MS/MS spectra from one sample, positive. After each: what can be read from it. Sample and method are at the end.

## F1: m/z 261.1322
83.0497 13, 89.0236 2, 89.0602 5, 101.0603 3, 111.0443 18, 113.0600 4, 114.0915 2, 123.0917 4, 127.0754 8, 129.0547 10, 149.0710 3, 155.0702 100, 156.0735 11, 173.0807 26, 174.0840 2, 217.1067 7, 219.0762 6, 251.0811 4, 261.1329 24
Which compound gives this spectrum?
Probably not a sample metabolite as such: magnesium adduct ion, MgC12H19N3O2+. (p = 0.65). RT = 238 s

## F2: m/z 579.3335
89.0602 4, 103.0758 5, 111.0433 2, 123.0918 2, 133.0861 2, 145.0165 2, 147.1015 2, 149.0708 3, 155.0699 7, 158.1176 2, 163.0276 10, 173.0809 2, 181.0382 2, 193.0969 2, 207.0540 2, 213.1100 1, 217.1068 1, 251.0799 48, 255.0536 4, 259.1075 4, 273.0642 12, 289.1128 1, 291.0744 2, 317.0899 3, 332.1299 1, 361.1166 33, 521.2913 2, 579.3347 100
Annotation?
Tentative composition C26H52NaO12+. RT = 239 s

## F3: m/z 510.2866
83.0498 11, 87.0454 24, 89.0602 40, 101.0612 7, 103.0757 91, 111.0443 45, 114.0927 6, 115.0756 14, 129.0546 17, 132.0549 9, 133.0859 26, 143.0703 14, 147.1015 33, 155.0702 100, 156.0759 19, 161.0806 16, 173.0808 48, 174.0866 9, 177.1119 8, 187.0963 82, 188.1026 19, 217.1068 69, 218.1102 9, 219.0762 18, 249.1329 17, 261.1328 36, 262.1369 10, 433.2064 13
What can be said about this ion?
Ion C23H44NO11+, likely [M+NH4]+ of C23H40O11; structure open. A better scan would help confirm this. (p = 0.75). RT = 239 s.
Peaks:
- 433.2064 C20H33O10+ (loss of C3H11NO)
- 261.1328 C12H21O6+
- 249.1329 C11H21O6+
- 217.1068 C10H17O5+
- 187.0963 C9H15O4+
- 177.1119 C8H17O4+
- 173.0808 C8H13O4+
- 161.0806 C7H13O4+
- 147.1015 C7H15O3+
- 143.0703 C7H11O3+
- 133.0859 C6H13O3+
- 129.0546 C6H9O3+
- 115.0756 C6H11O2+
- 111.0443 C6H7O2+
- 103.0757 C5H11O2+
- 101.0612 C5H9O2+
- 89.0602 C4H9O2+
- 87.0454 C4H7O2+
- 83.0498 C5H7O+

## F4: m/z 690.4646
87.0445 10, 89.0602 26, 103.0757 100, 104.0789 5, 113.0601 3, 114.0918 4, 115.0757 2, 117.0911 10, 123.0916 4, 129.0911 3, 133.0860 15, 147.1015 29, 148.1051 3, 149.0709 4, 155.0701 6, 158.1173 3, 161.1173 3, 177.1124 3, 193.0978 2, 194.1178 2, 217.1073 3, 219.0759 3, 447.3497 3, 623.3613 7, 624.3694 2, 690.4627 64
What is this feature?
Tentative composition C32H68NO14+. (p = 0.52). RT = 240 s.
Peaks:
- 690.4627 C32H68NO14+ precursor
- 147.1015 C7H15O3+
- 133.0860 C6H13O3+
- 117.0911 C6H13O2+
- 103.0757 C5H11O2+
- 89.0602 C4H9O2+
- 87.0445 C4H7O2+

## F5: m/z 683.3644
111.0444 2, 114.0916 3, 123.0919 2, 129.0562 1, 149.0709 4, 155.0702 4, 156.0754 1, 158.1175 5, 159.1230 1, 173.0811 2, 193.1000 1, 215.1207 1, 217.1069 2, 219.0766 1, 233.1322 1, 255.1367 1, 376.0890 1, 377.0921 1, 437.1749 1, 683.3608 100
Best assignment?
Ion C30H60KO14+, likely [M+K]+ of C30H60O14; structure open. This ion alone may not settle the call. (p = 0.90). RT = 240 s.
Peaks:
- 683.3608 C30H60KO14+ precursor
- 437.1749 C17H34KO10+
- 377.0921 C11H21O14+
- 219.0766 C11H16KO2+
- 217.1069 C10H17O5+
- 215.1207 C13H20K+
- 173.0811 C8H13O4+
- 129.0562 C6H9O3+
- 111.0444 C6H7O2+

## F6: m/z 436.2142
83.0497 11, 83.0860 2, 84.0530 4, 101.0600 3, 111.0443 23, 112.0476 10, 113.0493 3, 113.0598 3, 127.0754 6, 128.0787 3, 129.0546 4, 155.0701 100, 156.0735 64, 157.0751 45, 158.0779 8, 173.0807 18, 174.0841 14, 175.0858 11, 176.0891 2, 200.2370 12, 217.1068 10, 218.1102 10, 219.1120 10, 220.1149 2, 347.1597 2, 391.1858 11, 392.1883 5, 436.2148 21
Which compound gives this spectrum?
Probably not a sample metabolite as such: magnesium adduct ion, MgC16H34N3O9+. (p = 0.76). RT = 241 s

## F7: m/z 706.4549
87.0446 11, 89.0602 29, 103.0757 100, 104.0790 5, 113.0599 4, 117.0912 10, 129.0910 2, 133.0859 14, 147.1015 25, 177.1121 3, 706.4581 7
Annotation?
Tentative composition C32H68NO15+. (p = 0.78). RT = 242 s.
Peaks:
- 706.4581 C32H68NO15+ precursor
- 147.1015 C7H15O3+
- 133.0859 C6H13O3+
- 117.0912 C6H13O2+
- 103.0757 C5H11O2+
- 89.0602 C4H9O2+
- 87.0446 C4H7O2+
Chance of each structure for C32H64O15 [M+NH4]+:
- C=CCOCCOCCOCCOCCOCCOCCOCCOCCOCCOCCOCCOCCOCCOCCOC 30%
- COCCOCCOCCOCCOCCOCCOCCOCCOCCOCCOCCOCCOCCOC1CCCCO1 (in silico) 3%
- C=C(C)OCCOCCOCCOCCOCCOCCOCCOCCOCCOCCOCCOCCOCCOCCOC (in silico) 3%
- something else 64%

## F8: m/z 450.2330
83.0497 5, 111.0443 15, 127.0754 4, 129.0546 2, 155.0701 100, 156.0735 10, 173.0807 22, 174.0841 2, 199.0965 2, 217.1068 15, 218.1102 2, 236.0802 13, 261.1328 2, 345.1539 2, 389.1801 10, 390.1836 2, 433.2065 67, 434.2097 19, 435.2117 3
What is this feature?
Likely 1,4,7,14,17,20-hexaoxacyclohexacosane-8,13,21,26-tetrone, O=C1CCCCC(=O)OCCOCCOC(=O)CCCCC(=O)OCCOCCO1 (C20H32O10, [M+NH4]+). (p = 0.74). RT = 246 s.
Peaks:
- 433.2065 C20H33O10+ (loss of NH3)
- 389.1801 C18H29O9+ (loss of C2H7NO)
- 217.1068 C10H17O5+
- 173.0807 C8H13O4+
- 111.0443 C6H7O2+
- 83.0497 C5H7O+
Chance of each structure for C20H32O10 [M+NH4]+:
- 1,4,7,14,17,20-hexaoxacyclohexacosane-8,13,21,26-tetrone, O=C1CCCCC(=O)OCCOCCOC(=O)CCCCC(=O)OCCOCCO1 74%
- something else 26%

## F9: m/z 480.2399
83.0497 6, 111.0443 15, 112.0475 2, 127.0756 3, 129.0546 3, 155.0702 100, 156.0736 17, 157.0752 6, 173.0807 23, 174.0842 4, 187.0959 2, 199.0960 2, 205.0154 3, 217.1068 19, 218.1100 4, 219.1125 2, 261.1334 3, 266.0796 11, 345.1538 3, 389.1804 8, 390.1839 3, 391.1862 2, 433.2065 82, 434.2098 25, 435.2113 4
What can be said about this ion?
Tentative composition C21H38NO11+. (p = 0.60). RT = 247 s.
Peaks:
- 433.2065 C20H33O10+ (loss of CH5NO)
- 389.1804 C18H29O9+ (loss of C3H9NO2)
- 217.1068 C10H17O5+
- 173.0807 C8H13O4+
- 111.0443 C6H7O2+
- 83.0497 C5H7O+

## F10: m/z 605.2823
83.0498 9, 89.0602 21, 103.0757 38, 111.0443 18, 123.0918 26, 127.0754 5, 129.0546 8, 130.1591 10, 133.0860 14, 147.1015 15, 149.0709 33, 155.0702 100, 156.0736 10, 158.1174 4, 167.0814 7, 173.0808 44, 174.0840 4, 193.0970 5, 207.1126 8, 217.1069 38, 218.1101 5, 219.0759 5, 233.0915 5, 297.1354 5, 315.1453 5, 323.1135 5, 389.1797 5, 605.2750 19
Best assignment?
Tentative composition C28H45O14+. A better scan would help confirm this. (p = 0.73). RT = 248 s.
Peaks:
- 605.2750 C28H45O14+ precursor
- 389.1797 C18H29O9+
- 323.1135 C16H19O7+
- 315.1453 C15H23O7+
- 297.1354 C15H21O6+
- 217.1069 C10H17O5+
- 173.0808 C8H13O4+
- 147.1015 C7H15O3+
- 133.0860 C6H13O3+
- 129.0546 C6H9O3+
- 127.0754 C7H11O2+
- 111.0443 C6H7O2+
- 103.0757 C5H11O2+
- 89.0602 C4H9O2+
- 83.0498 C5H7O+

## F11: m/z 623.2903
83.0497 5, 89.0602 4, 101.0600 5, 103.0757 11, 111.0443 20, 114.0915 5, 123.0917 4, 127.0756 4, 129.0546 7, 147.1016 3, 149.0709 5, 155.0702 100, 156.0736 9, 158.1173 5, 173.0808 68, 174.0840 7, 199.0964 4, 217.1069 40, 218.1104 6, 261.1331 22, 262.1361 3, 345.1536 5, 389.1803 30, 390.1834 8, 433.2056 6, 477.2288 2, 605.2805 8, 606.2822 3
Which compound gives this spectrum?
Ion C28H47O15+, likely [M+H]+ of C28H46O15; structure open. (p = 0.79). RT = 248 s.
Peaks:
- 605.2805 C28H45O14+ (loss of H2O)
- 433.2056 C20H33O10+
- 389.1803 C18H29O9+
- 345.1536 C16H25O8+
- 261.1331 C12H21O6+
- 217.1069 C10H17O5+
- 173.0808 C8H13O4+
- 129.0546 C6H9O3+
- 111.0443 C6H7O2+
- 103.0757 C5H11O2+
- 101.0600 C5H9O2+
- 83.0497 C5H7O+

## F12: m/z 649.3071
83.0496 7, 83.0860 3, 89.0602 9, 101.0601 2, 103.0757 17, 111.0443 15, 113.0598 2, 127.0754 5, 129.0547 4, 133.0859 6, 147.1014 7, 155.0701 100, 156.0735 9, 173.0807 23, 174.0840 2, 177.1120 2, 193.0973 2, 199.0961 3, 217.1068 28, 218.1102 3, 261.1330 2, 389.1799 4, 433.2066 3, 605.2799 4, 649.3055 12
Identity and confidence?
Tentative composition C30H49O15+. (p = 0.66). RT = 248 s.
Peaks:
- 649.3055 C30H49O15+ precursor
- 217.1068 C10H17O5+
- 173.0807 C8H13O4+
- 147.1014 C7H15O3+
- 133.0859 C6H13O3+
- 129.0547 C6H9O3+
- 127.0754 C7H11O2+
- 111.0443 C6H7O2+
- 103.0757 C5H11O2+
- 89.0602 C4H9O2+
- 83.0496 C5H7O+
Chance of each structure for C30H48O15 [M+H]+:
- O=C1CCCCC(=O)OCCOCCOC(=O)CCCCC(=O)OCCOCCOC(=O)CCCCC(=O)OCCOCCO1 (in silico) 22%
- something else 78%

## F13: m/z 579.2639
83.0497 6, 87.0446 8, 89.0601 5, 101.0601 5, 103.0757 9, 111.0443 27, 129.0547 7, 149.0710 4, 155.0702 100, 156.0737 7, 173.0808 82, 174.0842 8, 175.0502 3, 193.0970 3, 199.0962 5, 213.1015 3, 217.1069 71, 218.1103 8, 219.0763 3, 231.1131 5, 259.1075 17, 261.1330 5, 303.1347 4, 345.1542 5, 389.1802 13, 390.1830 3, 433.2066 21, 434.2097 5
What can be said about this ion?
Ion C26H43O14+, likely [M+H]+ of C26H42O14; structure open. (p = 0.71). RT = 249 s.
Peaks:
- 433.2066 C20H33O10+
- 389.1802 C18H29O9+
- 345.1542 C16H25O8+
- 261.1330 C12H21O6+
- 217.1069 C10H17O5+
- 199.0962 C10H15O4+
- 173.0808 C8H13O4+
- 129.0547 C6H9O3+
- 111.0443 C6H7O2+
- 103.0757 C5H11O2+
- 101.0601 C5H9O2+
- 89.0601 C4H9O2+
- 87.0446 C4H7O2+
- 83.0497 C5H7O+
Chance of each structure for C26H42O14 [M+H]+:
- O=C(O)CCCCC(=O)OCCOCCOC(=O)CCCCC(=O)OCCOCCOC(=O)CCCCC(=O)O (in silico) 18%
- something else 82%

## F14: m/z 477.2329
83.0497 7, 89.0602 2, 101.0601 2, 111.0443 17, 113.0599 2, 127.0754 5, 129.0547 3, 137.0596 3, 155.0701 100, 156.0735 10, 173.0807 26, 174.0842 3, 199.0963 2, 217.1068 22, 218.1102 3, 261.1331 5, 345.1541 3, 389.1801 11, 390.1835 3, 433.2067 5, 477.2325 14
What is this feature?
Ion C22H37O11+, likely [M+H]+ of C22H36O11; structure open. (p = 0.79). RT = 249 s.
Peaks:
- 477.2325 C22H37O11+ precursor
- 433.2067 C20H33O10+ (loss of C2H4O)
- 389.1801 C18H29O9+ (loss of C4H8O2)
- 261.1331 C12H21O6+
- 217.1068 C10H17O5+
- 173.0807 C8H13O4+
- 127.0754 C7H11O2+
- 111.0443 C6H7O2+
- 83.0497 C5H7O+
Chance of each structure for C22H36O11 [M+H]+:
- O=C1CCCCC(=O)OCCOCCOC(=O)CCCCC(=O)OCCOCCOCCO1 (in silico) 20%
- something else 80%

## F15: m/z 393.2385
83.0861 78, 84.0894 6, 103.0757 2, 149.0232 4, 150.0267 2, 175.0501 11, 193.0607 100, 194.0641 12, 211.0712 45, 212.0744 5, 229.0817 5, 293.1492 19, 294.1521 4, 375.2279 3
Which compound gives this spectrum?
Candidate ion formulas, none certain: C21H33N2O5+ 0.69. Top candidate: [M+H]+ of C21H32N2O5. Under C21H33N2O5+: assigned ions: 293.1492 C15H21N2O4+, 229.0817 C9H13N2O5+, 211.0712 C9H11N2O4+, 193.0607 C9H9N2O3+, 175.0501 C9H7N2O2+, 149.0232 C8H5O3+, 83.0861 C6H11+. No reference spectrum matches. RT = 251 s

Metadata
Organism: Homo sapiens
Instrument: Q Exactive
Preparation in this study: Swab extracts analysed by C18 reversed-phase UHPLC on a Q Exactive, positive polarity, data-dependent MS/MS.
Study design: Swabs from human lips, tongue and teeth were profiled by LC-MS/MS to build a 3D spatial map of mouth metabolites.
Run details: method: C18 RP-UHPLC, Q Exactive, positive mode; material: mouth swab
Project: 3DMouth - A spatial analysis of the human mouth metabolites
